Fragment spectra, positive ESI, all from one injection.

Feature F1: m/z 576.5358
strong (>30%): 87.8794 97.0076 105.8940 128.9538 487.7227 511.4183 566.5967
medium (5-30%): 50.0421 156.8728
Likely inorganic or metal-containing ion. RT 18.5 min. CE 27.5.

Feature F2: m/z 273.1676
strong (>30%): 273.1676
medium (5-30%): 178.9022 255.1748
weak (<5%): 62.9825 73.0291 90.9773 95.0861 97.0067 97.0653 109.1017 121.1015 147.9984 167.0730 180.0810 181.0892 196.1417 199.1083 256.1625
Composition C12H26NaO5+; not identified further. This ion alone may not settle the call. RT 18.5 min. CE 27.5.

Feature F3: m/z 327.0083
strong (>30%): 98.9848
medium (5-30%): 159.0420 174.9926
Best ion formula, uncertain: C9H19Cl3O4P+. RT 18.4 min. CE 27.5.

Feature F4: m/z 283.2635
strong (>30%): 81.0706 [C6H9+] 89.0604 95.0862 [C7H11+] 109.1017 [C8H13+] 283.2637 [precursor]
medium (5-30%): 57.0708 [C4H9+] 69.0707 [C5H9+] 83.0862 [C6H11+] 97.1017 [C7H13+] 111.1174 [C8H15+] 121.1016 [C9H13+] 123.1173 [C9H15+] 133.0863 135.1173 [C10H15+] 147.9984 149.1327 [C11H17+] 164.9208 247.2423 [C18H31+]
Ion C18H35O2+, likely [M+H]+ of C18H34O2; structure open. RT 18.4 min. CE 27.5.

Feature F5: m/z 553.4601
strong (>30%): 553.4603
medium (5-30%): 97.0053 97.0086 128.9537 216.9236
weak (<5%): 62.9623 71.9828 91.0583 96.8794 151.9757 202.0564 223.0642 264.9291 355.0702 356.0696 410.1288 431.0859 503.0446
Composition C35H62NaO3+; not identified further. This ion alone may not settle the call. RT 18.5 min. CE 27.5.

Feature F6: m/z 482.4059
strong (>30%): 89.0604 133.0863 177.1126 283.1758 [C12H27O7+]
medium (5-30%): 90.9773 97.0075 107.0708 [C4H11O3+] 149.1175 [C7H17O3+] 195.1234 [C8H19O5+] 218.9205 239.1491 [C10H23O6+]
weak (<5%): 151.0967 [C6H15O4+] 221.1388
Ion C25H56NO7+, likely [M+NH4]+ of C25H52O7; structure open. Class: Organooxygen compounds. RT 18.4 min. CE 27.5.
Chance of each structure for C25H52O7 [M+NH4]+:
CCCCCCCCCCCCCOCCOCCOCCOCCOCCOCCO, p=27%
CCCCCCCCCCCC(C)OCCOCCOCCOCCOCCOCCO (in silico), p=8%
not listed, p=65%

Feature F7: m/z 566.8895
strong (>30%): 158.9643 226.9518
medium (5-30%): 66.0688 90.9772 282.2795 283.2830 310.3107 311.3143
Likely salt cluster ion: C8O8F12Na5+. RT 18.6 min. CE 27.5.

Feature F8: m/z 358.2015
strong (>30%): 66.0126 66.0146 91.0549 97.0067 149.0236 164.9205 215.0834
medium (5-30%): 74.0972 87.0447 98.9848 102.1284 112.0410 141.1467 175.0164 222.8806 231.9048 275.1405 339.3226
Best ion formula, uncertain: C21H28NO4+. This scan alone may not settle the call. Much of the strong signal is not assigned to this ion. RT 18.6 min. CE 27.5.

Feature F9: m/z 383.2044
strong (>30%): 383.2046 [precursor]
medium (5-30%): 97.0071 267.1202 [C12H20NaO5+] 327.1421 [C14H24NaO7+]
weak (<5%): 71.9074 72.0567 74.9443 74.9611 110.0966 123.0420 [C5H8NaO2+] 137.0579 [C6H10NaO2+] 137.1591 184.7944 209.7723 221.9506 281.1364 [C13H22NaO5+]
[M+Na]+ of C18H32O7; best candidate, uncertain: Tributyl citrate, CCCCOC(=O)CC(O)(CC(=O)OCCCC)C(=O)OCCCC. Class: Carboxylic acids and derivatives. RT 18.5 min. CE 27.5.
Chance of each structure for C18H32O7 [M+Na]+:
Tributyl citrate, CCCCOC(=O)CC(O)(CC(=O)OCCCC)C(=O)OCCCC, p=57%
tris(2-methylpropyl) 2-hydroxypropane-1,2,3-tricarboxylate, CC(C)COC(=O)CC(O)(CC(=O)OCC(C)C)C(=O)OCC(C)C, p=7%
not listed, p=36%

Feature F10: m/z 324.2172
strong (>30%): 57.0708 [C4H9+] 89.0604 97.0066 145.1225 [C8H17O2+] 149.0237 [C8H5O3+]
medium (5-30%): 59.0499 [C3H7O+] 62.9826 82.9455 87.0448 [C4H7O2+] 101.0603 [C5H9O2+] 101.0966 [C6H13O+] 115.0759 [C6H11O2+] 169.0070 209.0812 [C11H13O4+] 245.2039 251.1851 289.1180 314.1923
Best ion formula, uncertain: C18H30NO4+. Class: Benzene and substituted derivatives. RT 18.6 min. CE 27.5.
Chance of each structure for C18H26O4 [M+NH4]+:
4-O-heptyl 1-O-propyl benzene-1,4-dicarboxylate, CCCCCCCOC(=O)c1ccc(C(=O)OCCC)cc1, p=6%
2-O-heptyl 1-O-propyl benzene-1,2-dicarboxylate, CCCCCCCOC(=O)c1ccccc1C(=O)OCCC, p=4%
not listed, p=90%

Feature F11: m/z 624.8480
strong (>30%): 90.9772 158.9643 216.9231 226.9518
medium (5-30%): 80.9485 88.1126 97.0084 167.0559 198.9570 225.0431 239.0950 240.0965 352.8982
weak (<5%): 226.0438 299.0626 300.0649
Likely inorganic or metal-containing ion. RT 18.6 min. CE 27.5.

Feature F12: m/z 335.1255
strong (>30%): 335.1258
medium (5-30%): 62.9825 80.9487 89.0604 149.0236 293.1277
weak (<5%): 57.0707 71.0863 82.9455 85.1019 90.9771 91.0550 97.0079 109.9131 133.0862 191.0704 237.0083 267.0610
Composition C19H20NaO4+; not identified further. This ion alone may not settle the call. RT 18.5 min. CE 27.5.

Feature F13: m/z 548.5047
strong (>30%): 107.0497 [C7H7O+] 149.0600 [C9H9O2+]
medium (5-30%): 57.0708 [C4H9+] 71.0863 [C5H11+] 163.1120 [C11H15O+] 167.0706 [C9H11O3+] 216.9231 227.1281
weak (<5%): 205.1228 [C13H17O2+] 218.9200 226.9519
Likely Irganox 1076, CCCCCCCCCCCCCCCCCCOC(=O)CCc1cc(C(C)(C)C)c(O)c(C(C)(C)C)c1 or a close isomer (C35H62O3, [M+NH4]+). Class: Fatty Acyls. RT 18.5 min. CE 27.5.
Chance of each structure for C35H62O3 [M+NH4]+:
Irganox 1076, CCCCCCCCCCCCCCCCCCOC(=O)CCc1cc(C(C)(C)C)c(O)c(C(C)(C)C)c1, p=83%
not listed, p=17%

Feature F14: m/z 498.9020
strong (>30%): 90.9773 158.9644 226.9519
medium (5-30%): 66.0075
Likely salt cluster ion: C7H3O10F6Na6+. RT 18.6 min. CE 27.5.

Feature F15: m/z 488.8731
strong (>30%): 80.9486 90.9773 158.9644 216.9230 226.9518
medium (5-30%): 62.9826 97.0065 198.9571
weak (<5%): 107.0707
Likely inorganic or metal-containing ion. RT 18.5 min. CE 27.5.

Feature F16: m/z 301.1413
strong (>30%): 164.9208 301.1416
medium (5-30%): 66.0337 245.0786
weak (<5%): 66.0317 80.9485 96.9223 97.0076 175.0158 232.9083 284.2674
Composition C16H22NaO4+; not identified further. This ion alone may not settle the call. RT 18.6 min. CE 27.5.

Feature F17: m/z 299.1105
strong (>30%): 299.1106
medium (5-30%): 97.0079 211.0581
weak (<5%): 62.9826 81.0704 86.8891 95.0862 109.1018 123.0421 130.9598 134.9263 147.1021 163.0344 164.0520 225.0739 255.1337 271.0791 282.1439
Composition C12H20NaO7+; not identified further. RT 18.4 min. CE 27.5.

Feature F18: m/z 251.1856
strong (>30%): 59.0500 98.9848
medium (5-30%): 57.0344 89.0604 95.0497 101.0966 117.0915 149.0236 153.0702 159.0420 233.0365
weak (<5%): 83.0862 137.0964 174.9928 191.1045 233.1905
Ion C12H27O5+, likely [M+H]+ of C12H26O5; structure open. The spectrum may be mixed. RT 18.5 min. CE 27.5.

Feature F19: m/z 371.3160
strong (>30%): 101.0603 [C5H9O2+] 111.0446 [C6H7O2+] 129.0550 [C6H9O3+] 147.0655 [C6H11O4+]
medium (5-30%): 57.0708 [C4H9+ from *CCCC] 71.0864 [C5H11+] 73.0476 91.0580 97.0075 171.1020 [C9H15O3+] 189.1124 [C9H17O4+] 231.1598 [C12H23O4+] 285.0103 329.0846
weak (<5%): 82.9456 98.9194
[M+H]+ of C22H42O4, probably Di(2-ethylhexyl) adipate, CCCCC(CC)COC(=O)CCCCC(=O)OCC(CC)CCCC. Class: Fatty Acyls. RT 18.6 min. CE 27.5.
Chance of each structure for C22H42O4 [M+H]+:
Di(2-ethylhexyl) adipate, CCCCC(CC)COC(=O)CCCCC(=O)OCC(CC)CCCC, p=85%
not listed, p=15%

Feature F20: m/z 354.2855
strong (>30%): 90.9772 103.0759 [C5H11O2+]
medium (5-30%): 59.0500 [C3H7O+] 80.9485 82.9456 87.0447 [C4H7O2+] 88.1127 97.0066 119.0708 [C5H11O3+] 158.9642 163.1330 [C8H19O3+]
weak (<5%): 101.0966 [C6H13O+] 218.9202
[M+NH4]+ of C17H36O6; best candidate, uncertain: CCCCOCCOCCOCOCCOCCOCCCC. RT 18.5 min. CE 27.5.
Chance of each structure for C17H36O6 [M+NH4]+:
CCCCOCCOCCOCOCCOCCOCCCC, p=61%
not listed, p=39%

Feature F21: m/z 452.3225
strong (>30%): 89.0604 [C4H9O2+] 133.0862 [C6H13O3+] 145.1226 [C8H17O2+ from *CCOCCOCCCC] 155.0706 [C8H11O3+] 163.1332 [C8H19O3+ from *OCCOCCOCCCC] 239.1494 [C10H23O6+]
medium (5-30%): 57.0707 [C4H9+ from *CCCC] 101.0967 [C6H13O+ from *CCOCCCC] 107.0707 [C4H11O3+] 149.1177 [C7H17O3+] 151.0968 [C6H15O4+] 157.0862 [C8H13O3+] 173.0812 [C8H13O4+] 195.1232 [C8H19O5+] 217.1073 [C10H17O5+] 255.1594 261.1338 317.1964
[M+NH4]+ of C22H42O8, probably Bis[2-(2-butoxyethoxy)ethyl] hexandioate, CCCCOCCOCCOC(=O)CCCCC(=O)OCCOCCOCCCC. RT 18.6 min. CE 27.5.
Chance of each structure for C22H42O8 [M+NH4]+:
Bis[2-(2-butoxyethoxy)ethyl] hexandioate, CCCCOCCOCCOC(=O)CCCCC(=O)OCCOCCOCCCC, p=72%
not listed, p=28%

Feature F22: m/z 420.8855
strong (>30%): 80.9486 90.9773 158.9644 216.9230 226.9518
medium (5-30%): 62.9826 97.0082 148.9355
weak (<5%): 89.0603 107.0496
Likely inorganic or metal-containing ion. RT 18.5 min. CE 27.5.

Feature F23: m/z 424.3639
strong (>30%): 89.0603 133.0863 239.1492 [C10H23O6+]
medium (5-30%): 82.9455 90.9773 97.0074 107.0707 [C4H11O3+] 127.0547 149.0241 149.1173 [C7H17O3+] 151.0965 [C6H15O4+] 177.1124 195.1232 [C8H19O5+] 204.1456 291.1408 370.1534 413.0836
weak (<5%): 210.7897
Likely Laureth-5, CCCCCCCCCCCCOCCOCCOCCOCCOCCO or a close isomer (C22H46O6, [M+NH4]+). Class: Organooxygen compounds. RT 18.5 min. CE 27.5.
Chance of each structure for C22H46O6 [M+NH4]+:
Laureth-5, CCCCCCCCCCCCOCCOCCOCCOCCOCCO, p=47%
CCCCCCCCCCC(C)OCCOCCOCCOCCOCCO, p=17%
CCCCCCCCCC(CC)OCCOCCOCCOCCOCCO, p=9%
CCCCCCCC(CCCC)OCCOCCOCCOCCOCCO, p=4%
not listed, p=23%

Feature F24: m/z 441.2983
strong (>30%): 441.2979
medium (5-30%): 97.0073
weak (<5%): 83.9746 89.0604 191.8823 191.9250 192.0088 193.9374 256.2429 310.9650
Composition C26H42NaO4+; not identified further. This scan alone may not settle the call. RT 18.5 min. CE 27.5.

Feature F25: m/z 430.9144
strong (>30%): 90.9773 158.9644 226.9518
Likely salt cluster ion: C6H6O12Na7+. RT 18.6 min. CE 27.5.

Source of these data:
Source: Homo sapiens
Instrument: Thermo Q Exactive Orbitrap
Treatment: adipogenic differentiation cocktail
Time: day 0
Method: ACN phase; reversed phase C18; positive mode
Material: Adipocyte spheroids
Strain: TERT-hWA
Extract: ACN phase
Study: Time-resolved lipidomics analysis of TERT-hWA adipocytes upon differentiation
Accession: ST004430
